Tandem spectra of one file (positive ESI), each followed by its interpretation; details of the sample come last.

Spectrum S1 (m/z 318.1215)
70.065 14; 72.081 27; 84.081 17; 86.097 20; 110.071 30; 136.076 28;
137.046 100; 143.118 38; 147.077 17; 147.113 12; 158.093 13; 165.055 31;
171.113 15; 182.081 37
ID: Fragments with one fitting formula: 158.093 C6H12N3O2+, 147.113 C6H15N2O2+, 147.077 C5H11N2O3+, 143.118 C7H15N2O+, 137.046 C5H5N4O+, 136.076 C8H10NO+, 110.071 C5H8N3+, 86.097 C5H12N+, 84.081 C5H10N+, 72.081 C4H10N+, 70.065 C4H8N+. It comes off at 0.4 min.

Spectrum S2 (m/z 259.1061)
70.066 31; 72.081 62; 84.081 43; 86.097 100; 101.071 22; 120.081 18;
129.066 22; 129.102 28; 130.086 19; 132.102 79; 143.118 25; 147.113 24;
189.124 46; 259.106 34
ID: Fragments with one fitting formula: 147.113 C6H15N2O2+, 132.102 C6H14NO2+, 130.086 C6H12NO2+, 129.102 C6H13N2O+, 129.066 C5H9N2O2+, 101.071 C4H9N2O+, 86.097 C5H12N+, 84.081 C5H10N+, 72.081 C4H10N+, 70.066 C4H8N+. It comes off at 1.0 min.

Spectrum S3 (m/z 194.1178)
58.066 19 <C3H8N+ (C8H8O2 lost)>; 84.045 12 <C4H6NO+ (C7H10O lost)>; 84.081 52 <C5H10N+ (C6H6O2 lost)>; 89.060 43; 110.071 10; 128.019 9;
129.020 28; 129.102 13; 130.017 45; 130.087 10 <C6H12NO2+ (C5H4 lost)>; 133.086 11; 135.044 48 <C8H7O2+ (C3H9N lost)>;
177.055 17; 194.118 100 <precursor>
ID: Likely formula C11H15NO2 ([M+H]+, ion C11H16NO2+). It comes off at 0.2 min.

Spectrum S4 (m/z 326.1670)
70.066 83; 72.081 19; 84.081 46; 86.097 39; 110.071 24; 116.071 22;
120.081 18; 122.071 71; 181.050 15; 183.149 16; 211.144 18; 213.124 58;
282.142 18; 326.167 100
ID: Fragments with one fitting formula: 122.071 C6H8N3+, 116.071 C5H10NO2+, 110.071 C5H8N3+, 86.097 C5H12N+, 84.081 C5H10N+, 72.081 C4H10N+, 70.066 C4H8N+. It comes off at 0.6 min.

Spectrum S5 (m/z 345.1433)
70.066 6 <C4H8N+>; 72.081 26 <C4H10N+>; 84.045 4; 84.081 5 <C5H10N+>; 86.097 10 <C5H12N+>; 118.086 20 <C5H12NO2+>;
119.049 5 <C8H7O+>; 136.076 100 <C8H10NO+>; 137.079 9; 182.082 5 <C9H12NO3+ (C9H9NO2 lost)>; 183.113 16 <C9H15N2O2+ (C9H6O3 lost)>; 201.123 14;
211.108 4 <C10H15N2O3+ (C8H6O2 lost)>; 285.142 3
ID: Likely Tyr-Tyr, NC(Cc1ccc(O)cc1)C(=O)NC(Cc1ccc(O)cc1)C(=O)O or a close isomer (C18H20N2O5, [M+H]+). Likely class: Carboxylic acids and derivatives. It comes off at 0.9 min.
Structure candidates for C18H20N2O5 [M+H]+, most likely first: Tyr-Tyr, NC(Cc1ccc(O)cc1)C(=O)NC(Cc1ccc(O)cc1)C(=O)O (70%); none of these (30%)

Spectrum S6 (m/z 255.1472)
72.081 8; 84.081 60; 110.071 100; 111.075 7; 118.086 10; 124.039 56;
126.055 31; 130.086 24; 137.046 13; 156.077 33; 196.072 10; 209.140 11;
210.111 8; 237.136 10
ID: Fragments with one fitting formula: 156.077 C6H10N3O2+, 137.046 C5H5N4O+, 130.086 C6H12NO2+, 126.055 C6H8NO2+, 124.039 C6H6NO2+, 118.086 C5H12NO2+, 110.071 C5H8N3+, 84.081 C5H10N+, 72.081 C4H10N+. It comes off at 0.3 min.

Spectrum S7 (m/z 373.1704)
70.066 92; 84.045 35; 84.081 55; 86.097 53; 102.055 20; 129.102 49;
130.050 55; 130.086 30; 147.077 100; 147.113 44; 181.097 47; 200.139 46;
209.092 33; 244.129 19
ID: Mass differences fit C5H7NO3 to 244.129. Fragments with one fitting formula: 147.113 C6H15N2O2+, 147.077 C5H11N2O3+, 130.086 C6H12NO2+, 130.050 C5H8NO3+, 129.102 C6H13N2O+, 102.055 C4H8NO2+, 86.097 C5H12N+, 84.081 C5H10N+, 84.045 C4H6NO+, 70.066 C4H8N+. Ranked ion formulas (unconfirmed): C15H25N4O7+ (97% of fragment height). It comes off at 0.3 min.

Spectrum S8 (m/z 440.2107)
70.065 32 <C4H8N+>; 72.081 28 <C4H10N+>; 84.081 24 <C5H10N+>; 86.097 18 <C5H12N+>; 110.072 16 <C5H8N3+>; 120.081 68;
129.102 19 <C6H13N2O+>; 136.076 87 <C8H10NO+>; 166.086 85 <C9H12NO2+>; 188.071 100 <C11H10NO2+>; 205.097 29 <C11H13N2O2+>; 237.123 47 <C12H17N2O3+>;
369.174 20 <C14H26N4NaO6+ (C3H5NO lost)>; 440.212 67 <precursor>
ID: Tentative composition C17H31N5NaO7+. This ion alone may not settle the call. It comes off at 1.0 min.

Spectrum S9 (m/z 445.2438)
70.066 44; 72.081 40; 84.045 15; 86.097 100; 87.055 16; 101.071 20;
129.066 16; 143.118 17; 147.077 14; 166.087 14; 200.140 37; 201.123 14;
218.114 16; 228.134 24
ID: Fragments with one fitting formula: 147.077 C5H11N2O3+, 143.118 C7H15N2O+, 129.066 C5H9N2O2+, 101.071 C4H9N2O+, 87.055 C3H7N2O+, 86.097 C5H12N+, 84.045 C4H6NO+, 72.081 C4H10N+, 70.066 C4H8N+. Ranked ion formulas (unconfirmed): C23H33N4O5+ (100% of fragment height). It comes off at 0.9 min.

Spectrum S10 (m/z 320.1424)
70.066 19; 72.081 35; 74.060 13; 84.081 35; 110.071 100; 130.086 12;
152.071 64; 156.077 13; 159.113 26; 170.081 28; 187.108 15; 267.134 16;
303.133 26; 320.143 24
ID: Ranked ion formulas (unconfirmed): C16H22N3O2S+ (73% of fragment height). The first would be C16H21N3O2S as [M+H]+. If C16H22N3O2S+: fragments: 159.113 C7H15N2O2+, 156.077 C6H10N3O2+, 152.071 C8H10NO2+, 130.086 C6H12NO2+, 110.071 C5H8N3+, 84.081 C5H10N+, 74.060 C3H8NO+, 72.081 C4H10N+, 70.066 C4H8N+. It comes off at 0.3 min.

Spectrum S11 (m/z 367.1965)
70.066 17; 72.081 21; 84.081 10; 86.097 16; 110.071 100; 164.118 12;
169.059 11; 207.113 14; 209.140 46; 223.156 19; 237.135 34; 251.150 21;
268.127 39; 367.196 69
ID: Mass differences fit C8H13NO5 to 164.118. Fragments with one fitting formula: 110.071 C5H8N3+, 86.097 C5H12N+, 84.081 C5H10N+, 72.081 C4H10N+, 70.066 C4H8N+. It comes off at 0.7 min.

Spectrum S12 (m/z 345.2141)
70.065 22 <C4H8N+>; 72.081 100 <C4H10N+>; 83.061 12 <C4H7N2+>; 86.097 57 <C5H12N+>; 116.071 12 <C5H10NO2+>; 118.086 72 <C5H12NO2+>;
182.129 67 <C9H16N3O+ (C6H13NO4 lost)>; 183.113 60 <C9H15N2O2+ (C6H14N2O3 lost)>; 185.165 29 <C10H21N2O+ (C5H8N2O4 lost)>; 200.140 27 <C9H18N3O2+ (C6H11NO3 lost)>; 210.124 25 <C10H16N3O2+ (C5H13NO3 lost)>; 213.160 12 <C11H21N2O2+ (C4H8N2O3 lost)>;
228.135 12 <C10H18N3O3+ (C5H11NO2 lost)>; 327.203 25 <C15H27N4O4+ (H2O lost)>
ID: [M+H]+ of C15H28N4O5; a weak lead is Gln-Val-Val, CC(C)C(NC(=O)C(NC(=O)C(N)CCC(N)=O)C(C)C)C(=O)O or something close to it. It comes off at 0.7 min.
Structure candidates for C15H28N4O5 [M+H]+, most likely first: Gln-Val-Val, CC(C)C(NC(=O)C(NC(=O)C(N)CCC(N)=O)C(C)C)C(=O)O (39%); none of these (61%)

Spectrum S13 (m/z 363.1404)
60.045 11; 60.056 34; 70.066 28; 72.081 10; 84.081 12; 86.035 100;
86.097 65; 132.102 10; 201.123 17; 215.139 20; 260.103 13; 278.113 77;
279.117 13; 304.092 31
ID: Fragments with one fitting formula: 132.102 C6H14NO2+, 86.097 C5H12N+, 84.081 C5H10N+, 72.081 C4H10N+, 70.066 C4H8N+, 60.045 C2H6NO+. It comes off at 0.6 min.

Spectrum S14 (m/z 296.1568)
70.066 27 <C4H8N+>; 72.081 23 <C4H10N+>; 84.081 61 <C5H10N+>; 86.097 44 <C5H12N+>; 120.081 14; 126.055 13 <C6H8NO2+ (C6H15N2NaO2 lost)>;
129.102 14 <C6H13N2O+ (C6H10NNaO3 lost)>; 130.086 22 <C6H12NO2+ (C6H11N2NaO2 lost)>; 136.076 18 <C8H10NO+ (C4H13N2NaO3 lost)>; 147.113 15 <C6H15N2O2+ (C6H8NNaO2 lost)>; 183.074 16 <C6H12N2NaO3+ (C6H11NO lost)>; 197.090 44 <C7H14N2NaO3+ (C5H9NO lost)>;
201.123 19 <C9H17N2O3+ (C3H6NNaO lost)>; 296.158 100 <precursor>
ID: Likely formula C12H23N3O4 ([M+Na]+, ion C12H23N3NaO4+). It comes off at 0.8 min.

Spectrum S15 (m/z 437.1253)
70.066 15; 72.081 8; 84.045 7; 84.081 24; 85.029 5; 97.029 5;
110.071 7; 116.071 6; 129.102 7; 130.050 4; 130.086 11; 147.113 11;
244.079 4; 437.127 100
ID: Fragments with one fitting formula: 147.113 C6H15N2O2+, 130.086 C6H12NO2+, 130.050 C5H8NO3+, 129.102 C6H13N2O+, 116.071 C5H10NO2+, 110.071 C5H8N3+, 97.029 C5H5O2+, 85.029 C4H5O2+, 84.081 C5H10N+, 84.045 C4H6NO+, 72.081 C4H10N+, 70.066 C4H8N+. Ranked ion formulas (unconfirmed): C25H17N4O4+ (92% of fragment height). It comes off at 0.3 min.

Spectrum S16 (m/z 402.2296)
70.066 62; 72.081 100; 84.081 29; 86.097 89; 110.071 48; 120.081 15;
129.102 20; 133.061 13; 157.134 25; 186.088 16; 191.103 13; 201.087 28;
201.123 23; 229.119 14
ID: Fragments with one fitting formula: 157.134 C8H17N2O+, 129.102 C6H13N2O+, 110.071 C5H8N3+, 86.097 C5H12N+, 84.081 C5H10N+, 72.081 C4H10N+, 70.066 C4H8N+. It comes off at 1.0 min.

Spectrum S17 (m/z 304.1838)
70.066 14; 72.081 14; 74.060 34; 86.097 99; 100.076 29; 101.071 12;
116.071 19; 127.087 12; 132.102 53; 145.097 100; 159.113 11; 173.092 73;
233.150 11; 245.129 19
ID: Fragments with one fitting formula: 132.102 C6H14NO2+, 101.071 C4H9N2O+, 100.076 C5H10NO+, 86.097 C5H12N+, 74.060 C3H8NO+, 72.081 C4H10N+, 70.066 C4H8N+. It comes off at 0.9 min.

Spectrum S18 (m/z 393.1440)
70.066 42 <C4H8N+>; 72.081 28 <C4H10N+>; 84.045 31 <C4H6NO+>; 84.081 33 <C5H10N+>; 86.097 55 <C5H12N+>; 102.055 32 <C4H8NO2+>;
104.053 25 <C4H10NS+>; 120.081 27; 128.071 25 <C6H10NO2+>; 150.059 37 <C5H12NO2S+>; 170.081 32 <C8H12NO3+>; 188.092 100 <C8H14NO4+>;
217.082 32 <C8H13N2O5+ (C6H12N2O2S lost)>; 339.155 32
ID: [M+H]+ of C14H24N4O7S; a weak lead is Asn-Met-Glu, CSCCC(NC(=O)C(N)CC(N)=O)C(=O)NC(CCC(=O)O)C(=O)O or something close to it. It comes off at 0.5 min.

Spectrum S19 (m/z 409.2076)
70.066 20 <C4H8N+>; 72.081 29 <C4H10N+>; 84.045 9 <C4H6NO+>; 84.081 21 <C5H10N+>; 86.097 70 <C5H12N+>; 120.081 27;
129.102 11 <C6H13N2O+>; 133.061 17 <C4H9N2O3+>; 136.076 100 <C8H10NO+>; 235.145 27 <C13H19N2O2+ (C6H10N2O4 lost)>; 249.160 32 <C14H21N2O2+ (C5H8N2O4 lost)>; 277.155 9 <C15H21N2O3+ (C4H8N2O3 lost)>;
308.158 14; 409.208 43 <precursor>
ID: [M+H]+ of C19H28N4O6; a weak lead is Leu-Tyr-Asn, CC(C)CC(N)C(=O)NC(Cc1ccc(O)cc1)C(=O)NC(CC(N)=O)C(=O)O or something close to it. It comes off at 0.6 min.

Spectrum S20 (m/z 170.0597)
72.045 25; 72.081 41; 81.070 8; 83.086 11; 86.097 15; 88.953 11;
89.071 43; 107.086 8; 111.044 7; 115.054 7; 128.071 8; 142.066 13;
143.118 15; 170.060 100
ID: The ion is C11H8NO+. Possibly formed in the source. It comes off at 1.0 min.

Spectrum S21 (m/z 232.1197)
55.055 5 <C4H7+ (C6H11NO5 lost)>; 70.066 11 <C4H8N+ (C6H10O5 lost)>; 72.081 100 <C4H10N+ (C6H8O5 lost)>; 84.081 16 <C5H10N+ (C5H8O5 lost)>; 86.097 19 <C5H12N+ (C5H6O5 lost)>; 88.039 5 <C3H6NO2+ (C7H12O3 lost)>;
115.087 6; 116.071 11 <C5H10NO2+ (C5H8O3 lost)>; 130.086 7 <C6H12NO2+ (C4H6O3 lost)>; 133.061 15; 186.113 14 <C9H16NO3+ (CH2O2 lost)>; 196.060 5;
214.107 6 <C10H16NO4+ (H2O lost)>; 232.118 10 <precursor>
ID: Likely formula C10H17NO5 ([M+H]+, ion C10H18NO5+). Likely class: Carboxylic acids and derivatives. It comes off at 0.3 min.

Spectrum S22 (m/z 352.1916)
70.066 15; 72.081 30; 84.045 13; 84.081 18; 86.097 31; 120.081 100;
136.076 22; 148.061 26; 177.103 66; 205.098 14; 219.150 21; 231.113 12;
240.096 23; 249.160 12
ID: Fragments with one fitting formula: 136.076 C8H10NO+, 86.097 C5H12N+, 84.081 C5H10N+, 84.045 C4H6NO+, 72.081 C4H10N+, 70.066 C4H8N+. It comes off at 0.9 min.

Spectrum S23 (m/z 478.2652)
70.066 22 <C4H8N+>; 72.081 21 <C4H10N+>; 86.097 54 <C5H12N+>; 130.050 12 <C5H8NO3+>; 134.081 19 <C5H12NO3+>; 138.053 10 <C5H9NNaO2+>;
147.077 11 <C5H11N2O3+>; 201.124 10 <C9H17N2O3+>; 247.166 12 <C11H23N2O4+>; 251.137 18 <C11H20N2NaO3+>; 253.152 14; 350.206 18;
433.244 12 <C20H34N4NaO5+ (CH3NO lost)>; 478.264 100 <precursor>
ID: Likely formula C21H37N5O6 ([M+Na]+, ion C21H37N5NaO6+). This ion alone may not settle the call. It comes off at 0.9 min.

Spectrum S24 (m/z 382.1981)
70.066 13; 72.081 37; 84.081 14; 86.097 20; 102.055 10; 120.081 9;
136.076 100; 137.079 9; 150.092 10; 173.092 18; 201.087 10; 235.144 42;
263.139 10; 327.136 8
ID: Fragments with one fitting formula: 173.092 C7H13N2O3+, 150.092 C9H12NO+, 136.076 C8H10NO+, 102.055 C4H8NO2+, 86.097 C5H12N+, 84.081 C5H10N+, 72.081 C4H10N+, 70.066 C4H8N+. Ranked ion formulas (unconfirmed): C18H28N3O6+ (96% of fragment height). It comes off at 0.6 min.

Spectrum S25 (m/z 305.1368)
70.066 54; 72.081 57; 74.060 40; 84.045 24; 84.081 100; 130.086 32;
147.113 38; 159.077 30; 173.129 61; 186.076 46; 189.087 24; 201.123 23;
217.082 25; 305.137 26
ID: Fragments with one fitting formula: 173.129 C8H17N2O2+, 159.077 C6H11N2O3+, 147.113 C6H15N2O2+, 130.086 C6H12NO2+, 84.081 C5H10N+, 84.045 C4H6NO+, 74.060 C3H8NO+, 72.081 C4H10N+, 70.066 C4H8N+. It comes off at 0.3 min.

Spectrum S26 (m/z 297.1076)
70.066 17 <C4H8N+>; 84.081 33 <C5H10N+>; 85.040 30 <C3H5N2O+>; 86.097 15 <C5H12N+>; 88.039 34 <C3H6NO2+>; 120.081 12;
136.076 100 <C8H10NO+ (C5H7NO5 lost)>; 152.057 13; 165.055 67 <C9H9O3+ (C4H8N2O3 lost)>; 182.081 89 <C9H12NO3+ (C4H5NO3 lost)>; 216.066 24 <C12H10NO3+ (CH7NO3 lost)>; 237.087 15 <C11H13N2O4+ (C2H4O2 lost)>;
251.103 31 <C12H15N2O4+ (CH2O2 lost)>; 262.071 17 <C13H12NO5+ (H2O + NH3 lost)>
ID: Likely Aspartyltyrosine, NC(CC(=O)O)C(=O)NC(Cc1ccc(O)cc1)C(=O)O or a close isomer (C13H16N2O6, [M+H]+). Likely class: Carboxylic acids and derivatives. It comes off at 0.5 min.
Structure candidates for C13H16N2O6 [M+H]+, most likely first: Aspartyltyrosine, NC(CC(=O)O)C(=O)NC(Cc1ccc(O)cc1)C(=O)O (77%); NC(CC(=O)NC(Cc1ccc(O)cc1)C(=O)O)C(=O)O (3%); none of these (20%)

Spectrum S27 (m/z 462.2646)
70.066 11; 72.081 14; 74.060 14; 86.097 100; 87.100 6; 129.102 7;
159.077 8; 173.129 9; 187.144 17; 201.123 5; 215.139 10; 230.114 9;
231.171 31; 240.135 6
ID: Fragments with one fitting formula: 173.129 C8H17N2O2+, 159.077 C6H11N2O3+, 129.102 C6H13N2O+, 86.097 C5H12N+, 74.060 C3H8NO+, 72.081 C4H10N+, 70.066 C4H8N+. It comes off at 0.7 min.

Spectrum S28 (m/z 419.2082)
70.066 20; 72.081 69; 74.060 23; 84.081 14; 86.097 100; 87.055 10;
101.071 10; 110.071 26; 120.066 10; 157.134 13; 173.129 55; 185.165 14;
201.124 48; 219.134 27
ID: Fragments with one fitting formula: 173.129 C8H17N2O2+, 157.134 C8H17N2O+, 110.071 C5H8N3+, 101.071 C4H9N2O+, 87.055 C3H7N2O+, 86.097 C5H12N+, 84.081 C5H10N+, 74.060 C3H8NO+, 72.081 C4H10N+, 70.066 C4H8N+. Ranked ion formulas (unconfirmed): C24H27N4O3+ (91% of fragment height). It comes off at 0.6 min.

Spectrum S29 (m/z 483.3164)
70.065 7 <C4H8N+>; 72.081 6 <C4H10N+>; 84.081 4 <C5H10N+>; 86.097 11 <C5H12N+>; 110.071 11 <C5H8N3+>; 116.071 6 <C5H10NO2+>;
120.081 7; 136.075 5 <C8H10NO+>; 140.068 9 <C5H11NNaO2+>; 154.084 4 <C6H13NNaO2+>; 156.077 4 <C6H10N3O2+>; 229.155 4;
253.152 100 <C11H22N2NaO3+>; 254.155 16
ID: Tentative composition C22H44N4NaO6+. Likely class: Carboxylic acids and derivatives. It comes off at 0.7 min.

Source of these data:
Sample origin: Mus musculus
MS platform: QExactive
Study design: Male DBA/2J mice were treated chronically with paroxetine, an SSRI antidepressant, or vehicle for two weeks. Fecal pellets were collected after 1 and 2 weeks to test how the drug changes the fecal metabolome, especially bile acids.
This injection: material: feces; strain: DBA/2J; time: 2 weeks
Dataset: Mouse Paroxetine administration
